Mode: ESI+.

MsmsSpectrum(id="F1", prec_mz=298.1356, z="1+", mz_values=np.array([70.065,72.081,84.081,86.096,97.028,110.071,130.086,136.062,137.046,152.057,166.072,182.081,199.069,298.137]), intensity_values=np.array([11,8,22,6,15,7,9,100,28,19,17,9,15,30]), label=["C4H8N+","C4H10N+","C5H10N+","C5H12N+","C5H5O2+","C5H8N3+","C6H12NO2+","","","C7H8N2O2+•","","C9H12NO3+","C6H12N2NaO4+ loss of C5H9NO","precursor"])
-> Best ion formula, uncertain: C11H21N3NaO5+. Another ion of the same compound would help confirm this. Retention 27 s.

MsmsSpectrum(id="F2", prec_mz=342.1378, z="1+", mz_values=np.array([70.065,84.044,84.081,97.028,101.071,112.050,115.039,116.071,129.102,147.076,211.108,226.119,227.103,244.129]), intensity_values=np.array([93,30,41,40,100,24,30,40,25,29,27,44,44,48]), label=["","","","C5H5O2+","","","C5H7O3+","","","","","","",""])
-> The ion is C12H24NO10+. This scan alone may not settle the call. Retention 22 s.

MsmsSpectrum(id="F3", prec_mz=156.0768, z="1+", mz_values=np.array([83.060,95.060,110.071,111.055,111.075,112.039,113.964,156.077]), intensity_values=np.array([3,7,100,4,6,5,3,20]), label=["","C5H7N2+ loss of CH3NO2","C5H8N3+ loss of CH2O2","C5H7N2O+ loss of CH3NO","","C5H6NO2+ loss of CH4N2","","precursor"])
-> Tentatively histidine, NC(Cc1c[nH]cn1)C(=O)O or a related isomer (C6H9N3O2, [M+H]+). Class: Carboxylic acids and derivatives. Retention 19 s.
Candidates for C6H9N3O2 [M+H]+, with the chance of each: 0.44 histidine, NC(Cc1c[nH]cn1)C(=O)O | 0.56 none of these

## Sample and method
Sample origin: Mus musculus
Instrument: Q Exactive
Preparation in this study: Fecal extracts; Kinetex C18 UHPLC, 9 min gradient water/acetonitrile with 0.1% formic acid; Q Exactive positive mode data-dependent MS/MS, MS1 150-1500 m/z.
Run details: method: C18 UHPLC, Q Exactive, positive mode; strain: C57BL/6N; material: feces
Dataset: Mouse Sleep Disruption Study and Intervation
Tags: Sleep Disruption
